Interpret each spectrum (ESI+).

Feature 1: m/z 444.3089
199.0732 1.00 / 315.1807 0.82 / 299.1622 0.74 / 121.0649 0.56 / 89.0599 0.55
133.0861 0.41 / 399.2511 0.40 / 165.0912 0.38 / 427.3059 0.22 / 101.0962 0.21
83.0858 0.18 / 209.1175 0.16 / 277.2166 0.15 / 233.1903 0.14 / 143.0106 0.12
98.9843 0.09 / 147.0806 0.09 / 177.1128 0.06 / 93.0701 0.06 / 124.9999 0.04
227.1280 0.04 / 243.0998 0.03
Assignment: Tentative composition C20H47NO7P+. This scan alone may not settle the call. tR 631 s.
Fragment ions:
  83.0858 C6H11+
  89.0599 C4H9O2+
  93.0701 C7H9+
  98.9843 H4O4P+
  101.0962 C6H13O+
  121.0649 C8H9O+
  133.0861 C6H13O3+
  143.0106 C2H8O5P+
  147.0806 C10H11O+
  165.0912 C10H13O2+
  177.1128 C8H17O4+
  199.0732 C6H16O5P+
  209.1175 C12H17O3+
  233.1903 C16H25O+
  277.2166 C18H29O2+ (loss of C2H18NO5P)
  299.1622 C12H28O6P+ (loss of C8H19NO)
  399.2511 C18H40O7P+ (loss of C2H7N)

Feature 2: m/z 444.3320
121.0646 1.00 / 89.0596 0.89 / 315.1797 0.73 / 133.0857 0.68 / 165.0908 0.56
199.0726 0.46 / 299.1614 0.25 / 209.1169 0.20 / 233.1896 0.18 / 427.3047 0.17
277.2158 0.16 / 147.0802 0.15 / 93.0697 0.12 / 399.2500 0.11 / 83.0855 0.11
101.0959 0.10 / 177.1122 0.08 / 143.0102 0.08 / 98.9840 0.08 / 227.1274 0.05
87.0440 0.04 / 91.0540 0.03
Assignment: Tentatively CC(C)(C)CC(C)(C)c1ccc(OCCOCCOCCOCCOCCO)cc1 or a related isomer (C24H42O6, [M+NH4]+). Likely class: Benzene and substituted derivatives. tR 630 s.
Fragment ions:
  83.0855 C6H11+
  87.0440 C4H7O2+
  93.0697 C7H9+
  101.0959 C6H13O+
  121.0646 C8H9O+
  147.0802 C10H11O+
  165.0908 C10H13O2+
  209.1169 C12H17O3+
  227.1274 C12H19O4+
  233.1896 C16H25O+
  315.1797 C16H27O6+ (loss of C8H19N)
  427.3047 C24H43O6+ (loss of NH3)
Possible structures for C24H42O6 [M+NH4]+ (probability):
  CC(C)(C)CC(C)(C)c1ccc(OCCOCCOCCOCCOCCO)cc1 0.35
  other 0.65

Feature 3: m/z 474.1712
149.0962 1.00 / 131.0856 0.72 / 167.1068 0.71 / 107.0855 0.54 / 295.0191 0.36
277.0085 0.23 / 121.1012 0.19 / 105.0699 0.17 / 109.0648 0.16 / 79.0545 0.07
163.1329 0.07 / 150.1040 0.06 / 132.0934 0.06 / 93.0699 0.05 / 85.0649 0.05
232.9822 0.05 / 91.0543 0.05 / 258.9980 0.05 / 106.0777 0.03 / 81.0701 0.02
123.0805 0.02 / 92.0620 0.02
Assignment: Low-mass fragments fit 163.1329 C8H19O3+, 149.0962 C10H13O+, 131.0856 C10H11+, 121.1012 C9H13+, 109.0648 C7H9O+, 107.0855 C8H11+, 105.0699 C8H9+, 79.0545 C6H7+. tR 632 s.

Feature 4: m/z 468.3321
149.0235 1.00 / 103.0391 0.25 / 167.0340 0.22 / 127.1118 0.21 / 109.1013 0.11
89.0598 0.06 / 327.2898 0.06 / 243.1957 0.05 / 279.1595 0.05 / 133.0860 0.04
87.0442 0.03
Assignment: Tentative composition C26H46NO6+. tR 633 s.
Fragment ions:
  103.0391 C4H7O3+
  109.1013 C8H13+
  127.1118 C8H15O+
  149.0235 C8H5O3+
  167.0340 C8H7O4+
  243.1957 C14H27O3+
  279.1595 C16H23O4+ (loss of C10H23NO2)
  327.2898 C20H39O3+ (loss of C6H7NO3)

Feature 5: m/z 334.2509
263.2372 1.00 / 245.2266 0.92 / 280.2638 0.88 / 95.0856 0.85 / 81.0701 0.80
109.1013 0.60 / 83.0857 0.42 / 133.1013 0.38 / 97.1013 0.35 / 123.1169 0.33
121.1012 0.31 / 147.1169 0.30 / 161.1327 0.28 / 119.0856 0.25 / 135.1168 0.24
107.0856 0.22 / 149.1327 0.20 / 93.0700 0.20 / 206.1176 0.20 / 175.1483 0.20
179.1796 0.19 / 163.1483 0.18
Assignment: Low-mass fragments fit 163.1483 C12H19+, 161.1327 C12H17+, 149.1327 C11H17+, 147.1169 C11H15+, 135.1168 C10H15+, 133.1013 C10H13+, 123.1169 C9H15+, 121.1012 C9H13+, 119.0856 C9H11+, 109.1013 C8H13+, 107.0856 C8H11+, 97.1013 C7H13+, 95.0856 C7H11+, 93.0700 C7H9+, 83.0857 C6H11+, 81.0701 C6H9+. tR 630 s.

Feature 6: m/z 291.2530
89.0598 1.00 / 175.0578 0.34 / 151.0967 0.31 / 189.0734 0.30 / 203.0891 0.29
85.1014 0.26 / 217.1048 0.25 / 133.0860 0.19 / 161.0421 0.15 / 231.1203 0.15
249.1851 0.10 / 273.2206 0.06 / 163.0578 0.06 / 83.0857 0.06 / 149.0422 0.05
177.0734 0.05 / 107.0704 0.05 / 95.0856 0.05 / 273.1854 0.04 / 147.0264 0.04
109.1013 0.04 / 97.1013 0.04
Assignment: Likely formula C16H34O4 ([M+H]+, ion C16H35O4+). tR 633 s.
Fragment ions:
  83.0857 C6H11+
  85.1014 C6H13+
  95.0856 C7H11+ (loss of C9H24O4)
  107.0704 C4H11O3+ (loss of C12H24O)
  151.0967 C6H15O4+ (loss of C10H20)
Possible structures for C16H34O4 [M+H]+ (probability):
  2-[2-(2-decoxyethoxy)ethoxy]ethanol, CCCCCCCCCCOCCOCCOCCO 0.22
  other 0.78

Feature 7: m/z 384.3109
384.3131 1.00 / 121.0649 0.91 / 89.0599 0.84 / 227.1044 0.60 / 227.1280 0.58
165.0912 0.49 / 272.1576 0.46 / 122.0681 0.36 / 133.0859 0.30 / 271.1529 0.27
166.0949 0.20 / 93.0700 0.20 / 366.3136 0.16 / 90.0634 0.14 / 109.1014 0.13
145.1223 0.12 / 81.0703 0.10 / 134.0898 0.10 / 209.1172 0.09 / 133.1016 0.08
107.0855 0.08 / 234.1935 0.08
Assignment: Likely formula C22H38O4 ([M+NH4]+, ion C22H42NO4+). tR 632 s.
Fragment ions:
  81.0703 C6H9+
  93.0700 C7H9+
  107.0855 C8H11+
  109.1014 C8H13+
  121.0649 C8H9O+
  133.1016 C10H13+
  145.1223 C8H17O2+
  165.0912 C10H13O2+
  209.1172 C12H17O3+ (loss of C10H25NO)
  227.1280 C12H19O4+ (loss of C10H23N)
  384.3131 C22H42NO4+ (precursor)

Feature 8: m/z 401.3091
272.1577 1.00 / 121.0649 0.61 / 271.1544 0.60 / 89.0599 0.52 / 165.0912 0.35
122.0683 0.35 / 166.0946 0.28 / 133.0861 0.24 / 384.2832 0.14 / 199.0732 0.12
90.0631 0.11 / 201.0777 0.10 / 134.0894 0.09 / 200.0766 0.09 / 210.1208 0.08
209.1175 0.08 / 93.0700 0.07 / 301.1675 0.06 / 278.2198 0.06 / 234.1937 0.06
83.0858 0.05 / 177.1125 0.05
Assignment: Likely formula C22H38O5 ([M+NH4]+, ion C22H42NO5+). The selected precursor is its M+1 isotope peak. tR 631 s.

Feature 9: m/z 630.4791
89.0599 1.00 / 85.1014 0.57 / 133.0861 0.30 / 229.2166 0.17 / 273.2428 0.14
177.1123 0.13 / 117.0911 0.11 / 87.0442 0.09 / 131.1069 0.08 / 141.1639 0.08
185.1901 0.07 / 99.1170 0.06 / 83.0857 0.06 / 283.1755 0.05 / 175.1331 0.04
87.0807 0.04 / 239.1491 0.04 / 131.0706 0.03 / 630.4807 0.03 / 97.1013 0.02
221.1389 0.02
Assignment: Tentatively CCCCCCCCCCCOCCOCCOCCOCCOCCOCCOCCOCCOCCOCCO or a related isomer (C31H64O11, [M+NH4]+). Likely class: Organooxygen compounds. tR 633 s.
Fragment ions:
  83.0857 C6H11+
  85.1014 C6H13+
  87.0442 C4H7O2+
  89.0599 C4H9O2+
  99.1170 C7H15+
  117.0911 C6H13O2+
  131.1069 C7H15O2+
  133.0861 C6H13O3+
  141.1639 C10H21+
  177.1123 C8H17O4+
  185.1901 C12H25O+
  229.2166 C14H29O2+
  273.2428 C16H33O3+
  283.1755 C12H27O7+
  630.4807 C31H68NO11+ (precursor)

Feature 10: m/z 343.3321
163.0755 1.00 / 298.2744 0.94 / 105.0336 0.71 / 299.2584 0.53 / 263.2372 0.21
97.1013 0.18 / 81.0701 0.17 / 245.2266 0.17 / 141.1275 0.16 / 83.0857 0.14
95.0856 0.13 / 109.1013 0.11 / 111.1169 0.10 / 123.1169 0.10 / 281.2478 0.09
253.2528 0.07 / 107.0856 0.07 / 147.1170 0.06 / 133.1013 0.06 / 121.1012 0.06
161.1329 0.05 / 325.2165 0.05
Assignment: Tentative composition C20H43N2O2+. The call may need more than this one scan. tR 632 s.

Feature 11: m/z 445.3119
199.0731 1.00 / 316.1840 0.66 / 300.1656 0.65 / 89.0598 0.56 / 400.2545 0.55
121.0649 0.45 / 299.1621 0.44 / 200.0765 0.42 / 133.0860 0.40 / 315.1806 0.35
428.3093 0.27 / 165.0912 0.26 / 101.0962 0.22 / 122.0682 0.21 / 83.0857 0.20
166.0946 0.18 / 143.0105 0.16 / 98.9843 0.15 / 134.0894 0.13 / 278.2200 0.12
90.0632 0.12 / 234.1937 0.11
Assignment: Tentative composition C22H46NaO7+. This ion alone may not settle the call. tR 631 s.

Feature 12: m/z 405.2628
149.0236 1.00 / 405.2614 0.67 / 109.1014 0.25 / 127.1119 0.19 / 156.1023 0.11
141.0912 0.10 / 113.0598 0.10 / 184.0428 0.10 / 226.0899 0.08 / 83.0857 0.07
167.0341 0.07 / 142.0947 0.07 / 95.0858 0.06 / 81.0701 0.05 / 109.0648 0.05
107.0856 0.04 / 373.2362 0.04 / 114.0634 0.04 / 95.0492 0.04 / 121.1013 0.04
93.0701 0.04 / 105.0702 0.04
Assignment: Low-mass fragments fit 156.1023 C8H14NO2+, 141.0912 C8H13O2+, 127.1119 C8H15O+, 113.0598 C6H9O2+, 109.1014 C8H13+, 95.0858 C7H11+, 83.0857 C6H11+, 81.0701 C6H9+. tR 633 s.

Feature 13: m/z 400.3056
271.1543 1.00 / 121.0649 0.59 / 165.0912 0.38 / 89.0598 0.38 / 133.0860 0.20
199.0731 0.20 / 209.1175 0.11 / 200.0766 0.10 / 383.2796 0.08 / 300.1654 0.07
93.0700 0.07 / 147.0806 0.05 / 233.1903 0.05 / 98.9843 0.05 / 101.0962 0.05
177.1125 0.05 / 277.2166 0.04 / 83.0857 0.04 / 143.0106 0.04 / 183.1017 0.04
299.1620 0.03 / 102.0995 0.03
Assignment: Tentatively Triton X-45(n=4), CC(C)(C)CC(C)(C)c1ccc(OCCOCCOCCOCCO)cc1 or a related isomer (C22H38O5, [M+NH4]+). tR 631 s.
Fragment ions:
  83.0857 C6H11+
  93.0700 C7H9+
  101.0962 C6H13O+
  121.0649 C8H9O+
  147.0806 C10H11O+
  165.0912 C10H13O2+
  209.1175 C12H17O3+ (loss of C10H25NO2)
  271.1543 C14H23O5+ (loss of C8H19N)
  383.2796 C22H39O5+ (loss of NH3)
Possible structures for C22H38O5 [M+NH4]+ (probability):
  Triton X-45(n=4), CC(C)(C)CC(C)(C)c1ccc(OCCOCCOCCOCCO)cc1 0.35
  other 0.65

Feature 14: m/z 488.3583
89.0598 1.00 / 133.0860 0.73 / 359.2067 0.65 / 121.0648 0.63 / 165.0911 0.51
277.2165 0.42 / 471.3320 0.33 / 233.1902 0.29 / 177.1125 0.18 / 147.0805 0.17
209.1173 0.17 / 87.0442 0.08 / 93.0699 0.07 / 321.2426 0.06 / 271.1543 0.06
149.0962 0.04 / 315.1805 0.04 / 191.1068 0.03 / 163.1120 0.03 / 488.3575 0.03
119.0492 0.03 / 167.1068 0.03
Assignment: Likely CC(C)(C)CC(C)(C)c1ccc(OCCOCCOCCOCCOCCOCCO)cc1 (C26H46O7, [M+NH4]+). Likely class: Benzene and substituted derivatives. tR 630 s.
Fragment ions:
  87.0442 C4H7O2+
  93.0699 C7H9+
  121.0648 C8H9O+
  147.0805 C10H11O+
  165.0911 C10H13O2+
  209.1173 C12H17O3+
  233.1902 C16H25O+ (*CCOc1ccc(C(C)(C)CC(C)(C)C)cc1)
  271.1543 C14H23O5+
  359.2067 C18H31O7+ (*c1ccc(OCCOCCOCCOCCOCCOCCO)cc1)
  471.3320 C26H47O7+ (loss of NH3)
  488.3575 C26H50NO7+ (precursor)
Possible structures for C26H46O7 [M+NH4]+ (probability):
  CC(C)(C)CC(C)(C)c1ccc(OCCOCCOCCOCCOCCOCCO)cc1 0.78
  other 0.22

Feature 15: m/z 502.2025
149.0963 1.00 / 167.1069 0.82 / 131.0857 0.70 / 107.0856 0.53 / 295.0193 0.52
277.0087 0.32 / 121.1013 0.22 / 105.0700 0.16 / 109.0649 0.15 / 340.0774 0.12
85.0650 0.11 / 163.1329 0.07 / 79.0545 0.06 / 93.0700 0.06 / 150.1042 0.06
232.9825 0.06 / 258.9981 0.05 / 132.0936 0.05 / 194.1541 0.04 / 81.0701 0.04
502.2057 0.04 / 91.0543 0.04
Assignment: Low-mass fragments fit 163.1329 C8H19O3+, 149.0963 C10H13O+, 131.0857 C10H11+, 121.1013 C9H13+, 109.0649 C7H9O+, 107.0856 C8H11+, 105.0700 C8H9+, 93.0700 C7H9+, 85.0650 C5H9O+, 79.0545 C6H7+. tR 632 s.

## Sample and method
Source given for the study: environmental samples
Acquired on: Q Exactive
Study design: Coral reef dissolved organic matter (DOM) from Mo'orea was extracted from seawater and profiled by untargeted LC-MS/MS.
Method: Q Exactive LC-MS/MS, PPL extract
Material: seawater DOM (PPL extract)
Setting: coral reef, Mo'orea
Title: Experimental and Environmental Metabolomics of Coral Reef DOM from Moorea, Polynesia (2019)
